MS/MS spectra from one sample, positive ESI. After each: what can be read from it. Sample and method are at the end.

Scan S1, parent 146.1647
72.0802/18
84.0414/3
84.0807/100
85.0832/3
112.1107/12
[M+H]+ of C7H19N3, probably spermidine, NCCCCNCCCN. Some main peaks are unassigned, so the spectrum may be mixed. Eluted at 0.2 min.

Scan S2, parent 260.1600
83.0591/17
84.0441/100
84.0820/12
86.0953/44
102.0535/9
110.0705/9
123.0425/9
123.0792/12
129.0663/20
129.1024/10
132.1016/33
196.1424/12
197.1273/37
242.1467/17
[M+H]+ of C11H21N3O4; a weak lead is Gln-Leu, CC(C)CC(NC(=O)C(N)CCC(N)=O)C(=O)O or something close to it. Likely class: Carboxylic acids and derivatives. Eluted at 0.6 min.
Peak assignments: 83.0591 C4H7N2+ loss of C7H15NO4; 84.0441 C4H6NO+ loss of C7H16N2O3; 86.0953 C5H12N+ loss of C6H10N2O4; 102.0535 C4H8NO2+ loss of C7H14N2O2; 110.0705 C5H8N3+ loss of C6H14O4; 129.1024 C6H13N2O+ loss of C5H9NO3; 132.1016 C6H14NO2+ loss of C5H8N2O2; 197.1273 C10H17N2O2+ loss of CH5NO2
Chance of each structure for C11H21N3O4 [M+H]+: Gln-Leu, CC(C)CC(NC(=O)C(N)CCC(N)=O)C(=O)O, p=52%; Gln-Ile, CCC(C)C(NC(=O)C(N)CCC(N)=O)C(=O)O, p=5%; none of these, p=43%

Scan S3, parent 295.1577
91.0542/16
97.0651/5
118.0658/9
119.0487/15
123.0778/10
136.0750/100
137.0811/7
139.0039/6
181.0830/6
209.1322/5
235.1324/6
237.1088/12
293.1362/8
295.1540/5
Fragments with one fitting formula: 136.0750 C8H10NO+, 91.0542 C7H7+. Eluted at 1.6 min.

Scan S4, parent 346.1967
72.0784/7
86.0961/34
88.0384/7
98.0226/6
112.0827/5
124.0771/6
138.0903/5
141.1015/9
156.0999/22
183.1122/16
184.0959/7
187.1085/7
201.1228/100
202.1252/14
[M+H]+ of C15H27N3O6; a weak lead is Asp-Leu-Val, CC(C)CC(NC(=O)C(N)CC(=O)O)C(=O)NC(C(=O)O)C(C)C or something close to it. Eluted at 3.0 min.
Peak assignments: 86.0961 C5H12N+; 88.0384 C3H6NO2+; 98.0226 C4H4NO2+; 138.0903 C8H12NO+; 141.1015 C7H13N2O+; 183.1122 C9H15N2O2+ loss of C6H13NO4; 184.0959 C9H14NO3+ loss of C6H14N2O3; 201.1228 C9H17N2O3+ loss of C6H11NO3
Chance of each structure for C15H27N3O6 [M+H]+: Asp-Leu-Val, CC(C)CC(NC(=O)C(N)CC(=O)O)C(=O)NC(C(=O)O)C(C)C, p=8%; Asp-Ile-Val, CCC(C)C(NC(=O)C(N)CC(=O)O)C(=O)NC(C(=O)O)C(C)C, p=7%; none of these, p=85%

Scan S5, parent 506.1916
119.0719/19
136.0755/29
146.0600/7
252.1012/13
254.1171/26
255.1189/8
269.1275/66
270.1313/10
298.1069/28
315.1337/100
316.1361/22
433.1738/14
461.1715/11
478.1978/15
C27H28N3O7+; most likely C27H27N3O7 as [M+H]+. No structure assigned. Eluted at 3.2 min.
Peak assignments: 119.0719 C8H9N+•; 136.0755 C8H10NO+; 146.0600 C9H8NO+; 252.1012 C16H14NO2+; 254.1171 C16H16NO2+; 269.1275 C16H17N2O2+; 298.1069 C17H16NO4+; 433.1738 C25H25N2O5+ loss of C2H3NO2
Chance of each structure for C27H27N3O7 [M+H]+: NC1Cc2ccc(O)c(c2)Oc2ccc(cc2)CC(C(=O)O)NC(=O)C(Cc2ccc(O)cc2)NC1=O (in silico), p=14%; NC1Cc2ccc(cc2)Oc2cc(ccc2O)CC(C(=O)O)N=C(O)C(Cc2ccc(O)cc2)N=C1O (in silico), p=3%; none of these, p=83%

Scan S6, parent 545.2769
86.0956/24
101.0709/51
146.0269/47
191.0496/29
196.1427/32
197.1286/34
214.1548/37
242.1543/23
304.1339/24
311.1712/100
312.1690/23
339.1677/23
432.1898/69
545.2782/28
Fragments with one fitting formula: 101.0709 C4H9N2O+, 86.0956 C5H12N+. Eluted at 3.3 min.

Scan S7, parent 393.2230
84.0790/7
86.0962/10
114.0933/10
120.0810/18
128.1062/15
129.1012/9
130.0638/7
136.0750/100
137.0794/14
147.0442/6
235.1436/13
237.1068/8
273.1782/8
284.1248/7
Fragments with one fitting formula: 136.0750 C8H10NO+, 129.1012 C6H13N2O+, 128.1062 C7H14NO+, 86.0962 C5H12N+. Eluted at 3.6 min.

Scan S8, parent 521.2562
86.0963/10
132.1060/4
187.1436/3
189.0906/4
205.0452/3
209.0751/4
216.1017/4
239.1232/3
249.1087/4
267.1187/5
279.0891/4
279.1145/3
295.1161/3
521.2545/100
Fragments with one fitting formula: 86.0963 C5H12N+. Eluted at 3.6 min.

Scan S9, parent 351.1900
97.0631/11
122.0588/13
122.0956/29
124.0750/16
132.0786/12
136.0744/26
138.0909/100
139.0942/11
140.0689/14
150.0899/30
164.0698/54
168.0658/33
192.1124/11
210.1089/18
Fragments with one fitting formula: 138.0909 C8H12NO+, 124.0750 C7H10NO+, 122.0956 C8H12N+. Eluted at 3.6 min.

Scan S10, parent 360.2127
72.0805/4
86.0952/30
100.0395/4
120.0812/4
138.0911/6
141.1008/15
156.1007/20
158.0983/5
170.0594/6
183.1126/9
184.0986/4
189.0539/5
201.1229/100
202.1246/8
[M+H]+ of C16H29N3O6; a weak lead is Asp-Leu-Ile, CCC(C)C(NC(=O)C(CC(C)C)NC(=O)C(N)CC(=O)O)C(=O)O or something close to it. Eluted at 3.6 min.
Peak assignments: 72.0805 C4H10N+; 86.0952 C5H12N+; 100.0395 C4H6NO2+; 138.0911 C8H12NO+; 141.1008 C7H13N2O+; 156.1007 C8H14NO2+; 170.0594 C11H8NO+ loss of C5H22N2O5; 183.1126 C9H15N2O2+ loss of C7H15NO4; 189.0539 C11H9O3+ loss of C5H21N3O3; 201.1229 C9H17N2O3+ loss of C7H13NO3
Chance of each structure for C16H29N3O6 [M+H]+: Asp-Ile-Ile, CCC(C)C(NC(=O)C(NC(=O)C(N)CC(=O)O)C(C)CC)C(=O)O, p=11%; Asp-Leu-Ile, CCC(C)C(NC(=O)C(CC(C)C)NC(=O)C(N)CC(=O)O)C(=O)O, p=8%; Asp-Leu-Leu, CC(C)CC(NC(=O)C(CC(C)C)NC(=O)C(N)CC(=O)O)C(=O)O, p=7%; Asp-Ile-Leu, CCC(C)C(NC(=O)C(N)CC(=O)O)C(=O)NC(CC(C)C)C(=O)O, p=7%; none of these, p=67%

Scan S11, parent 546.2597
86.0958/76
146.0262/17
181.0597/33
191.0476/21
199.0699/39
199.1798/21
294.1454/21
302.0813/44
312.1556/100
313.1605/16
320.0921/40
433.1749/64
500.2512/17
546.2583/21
Tentative composition C23H40N5O8S+. Eluted at 3.7 min.
Peak assignments: 86.0958 C5H12N+; 146.0262 C5H8NO2S+; 181.0597 C8H9N2O3+; 199.0699 C8H11N2O4+; 199.1798 C11H23N2O+; 302.0813 C13H18O6S+•; 312.1556 C16H24O6+•; 500.2512 C22H38N5O6S+ loss of CH2O2; 546.2583 precursor

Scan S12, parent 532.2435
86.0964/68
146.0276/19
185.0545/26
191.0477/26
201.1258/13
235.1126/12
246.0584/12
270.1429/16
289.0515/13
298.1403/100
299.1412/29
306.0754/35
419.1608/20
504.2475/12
Tentative composition C22H38N5O8S+. Eluted at 3.7 min.
Peak assignments: 86.0964 C5H12N+; 185.0545 C7H9N2O4+; 201.1258 C14H17O+; 235.1126 C12H17N3S+•; 246.0584 C7H10N4O6+•; 270.1429 C12H20N3O4+; 289.0515 C15H13O4S+; 298.1403 C15H22O6+•; 306.0754 C12H18O7S+•; 419.1608 C21H27N2O5S+ loss of CH11N3O3; 504.2475 C21H38N5O7S+ loss of CO

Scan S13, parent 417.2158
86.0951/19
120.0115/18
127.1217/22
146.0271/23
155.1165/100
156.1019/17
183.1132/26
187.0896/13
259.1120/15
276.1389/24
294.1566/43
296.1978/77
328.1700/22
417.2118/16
No annotation. Eluted at 3.9 min.

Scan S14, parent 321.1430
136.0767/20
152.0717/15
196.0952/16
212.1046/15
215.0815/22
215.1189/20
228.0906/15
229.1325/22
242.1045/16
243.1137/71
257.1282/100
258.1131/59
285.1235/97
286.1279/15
Unknown. Eluted at 4.0 min.

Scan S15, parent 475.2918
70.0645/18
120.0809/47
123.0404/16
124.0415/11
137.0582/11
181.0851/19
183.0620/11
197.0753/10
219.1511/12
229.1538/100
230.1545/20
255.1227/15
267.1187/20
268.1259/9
Tentative composition C25H39N4O5+. Eluted at 4.2 min.
Peak assignments: 70.0645 C4H8N+; 120.0809 C8H10N+; 183.0620 C7H9N3O3+•; 229.1538 C11H21N2O3+
Chance of each structure for C25H38N4O5 [M+H]+: CC(C)CC(NC(=O)C1CCCN1C(=O)C(NC(=O)C(N)Cc1ccccc1)C(C)C)C(=O)O (in silico), p=4%; CCC(C)C(NC(=O)C1CCCN1C(=O)C(NC(=O)C(N)Cc1ccccc1)C(C)C)C(=O)O (in silico), p=3%; CCC(C)C(NC(=O)C1CCCN1C(=O)C(Cc1ccccc1)NC(=O)C(N)C(C)C)C(=O)O (in silico), p=3%; none of these, p=90%

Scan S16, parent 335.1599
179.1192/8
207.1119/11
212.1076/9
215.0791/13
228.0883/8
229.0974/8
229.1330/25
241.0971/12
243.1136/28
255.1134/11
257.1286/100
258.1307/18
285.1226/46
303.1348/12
Tentative composition C17H23N2O5+. A better scan would help confirm this. Eluted at 4.4 min.

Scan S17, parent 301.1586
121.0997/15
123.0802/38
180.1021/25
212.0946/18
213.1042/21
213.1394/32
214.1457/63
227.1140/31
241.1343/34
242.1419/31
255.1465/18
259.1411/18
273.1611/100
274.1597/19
No confident match or formula. Eluted at 4.9 min.

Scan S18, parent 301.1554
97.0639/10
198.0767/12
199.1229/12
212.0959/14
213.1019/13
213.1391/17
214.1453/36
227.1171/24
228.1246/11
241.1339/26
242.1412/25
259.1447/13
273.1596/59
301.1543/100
C17H21N2O3+; most likely C17H20N2O3 as [M+H]+. No structure assigned. Eluted at 4.9 min.

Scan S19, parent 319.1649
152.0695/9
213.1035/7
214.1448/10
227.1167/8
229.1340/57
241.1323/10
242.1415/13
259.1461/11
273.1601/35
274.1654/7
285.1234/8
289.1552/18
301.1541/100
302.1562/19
Tentative composition C17H23N2O4+. A better scan would help confirm this. Eluted at 4.9 min.

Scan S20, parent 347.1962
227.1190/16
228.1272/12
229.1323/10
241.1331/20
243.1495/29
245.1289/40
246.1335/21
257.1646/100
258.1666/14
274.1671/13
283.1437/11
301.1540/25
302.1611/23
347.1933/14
Mass differences fit C2H6O to 301.1540. Eluted at 5.0 min.

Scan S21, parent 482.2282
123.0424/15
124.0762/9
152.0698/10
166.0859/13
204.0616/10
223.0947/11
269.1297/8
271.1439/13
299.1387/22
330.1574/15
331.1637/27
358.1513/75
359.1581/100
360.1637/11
C26H32N3O6+; most likely C26H31N3O6 as [M+H]+. No structure assigned. Likely class: Tetrapyrroles and derivatives. Eluted at 5.0 min.
Peak assignments: 152.0698 C8H10NO2+; 166.0859 C9H12NO2+; 223.0947 C12H15O4+; 330.1574 C21H20N3O+ loss of C5H12O5; 331.1637 C18H23N2O4+ loss of C8H9NO2; 358.1513 C19H22N2O5+•; 359.1581 C19H23N2O5+ loss of C7H9NO

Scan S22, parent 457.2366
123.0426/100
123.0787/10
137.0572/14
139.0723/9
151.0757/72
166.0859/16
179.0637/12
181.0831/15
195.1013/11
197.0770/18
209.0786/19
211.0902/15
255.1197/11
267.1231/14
Fragments with one fitting formula: 166.0859 C9H12NO2+. Eluted at 5.0 min.

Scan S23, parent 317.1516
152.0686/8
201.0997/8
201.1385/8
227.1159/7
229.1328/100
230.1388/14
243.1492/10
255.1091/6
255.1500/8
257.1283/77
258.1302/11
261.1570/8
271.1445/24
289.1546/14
Mass differences fit CO to 289.1546, CH2O2 to 271.1445, C2H4O2 to 257.1283. Eluted at 5.0 min.

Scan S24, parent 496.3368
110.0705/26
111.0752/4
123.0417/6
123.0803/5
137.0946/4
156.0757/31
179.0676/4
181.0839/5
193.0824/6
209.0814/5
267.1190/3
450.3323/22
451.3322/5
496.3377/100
Fragments with one fitting formula: 156.0757 C6H10N3O2+, 110.0705 C5H8N3+. Eluted at 5.3 min.

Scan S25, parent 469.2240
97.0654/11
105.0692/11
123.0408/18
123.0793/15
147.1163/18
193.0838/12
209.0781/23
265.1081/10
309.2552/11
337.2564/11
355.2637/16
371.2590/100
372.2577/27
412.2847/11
Fragments with one fitting formula: 147.1163 C11H15+, 105.0692 C8H9+. Eluted at 5.3 min.

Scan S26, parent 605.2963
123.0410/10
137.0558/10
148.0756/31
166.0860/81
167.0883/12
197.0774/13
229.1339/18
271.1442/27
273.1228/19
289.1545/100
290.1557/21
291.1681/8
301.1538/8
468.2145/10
The ion is C33H41N4O7+. Eluted at 5.5 min.

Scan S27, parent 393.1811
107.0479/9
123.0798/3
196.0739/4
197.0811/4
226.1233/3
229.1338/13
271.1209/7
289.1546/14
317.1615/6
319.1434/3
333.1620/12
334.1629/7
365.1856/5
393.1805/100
Mass differences fit CO to 365.1856. Eluted at 5.5 min.

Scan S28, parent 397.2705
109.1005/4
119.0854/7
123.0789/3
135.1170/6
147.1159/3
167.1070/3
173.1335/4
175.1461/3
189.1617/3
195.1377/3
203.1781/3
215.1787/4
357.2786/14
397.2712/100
Tentative composition C24H38NaO3+. This ion alone may not settle the call. Eluted at 5.6 min.
Peak assignments: 109.1005 C8H13+; 119.0854 C9H11+; 135.1170 C10H15+; 147.1159 C11H15+; 195.1377 C12H19O2+; 203.1781 C15H23+ loss of C9H15NaO3; 215.1787 C16H23+ loss of C8H15NaO3; 397.2712 precursor

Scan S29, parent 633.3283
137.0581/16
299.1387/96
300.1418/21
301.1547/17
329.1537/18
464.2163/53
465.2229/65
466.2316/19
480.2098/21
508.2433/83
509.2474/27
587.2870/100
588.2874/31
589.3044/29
Unknown. Eluted at 5.7 min.

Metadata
Organism listed for the study: Homo sapiens
MS platform: maXis
Method: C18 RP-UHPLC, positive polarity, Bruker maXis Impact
Extract: ethanol
Study: CIAO C18-LC-MS/MS Positive Polarity
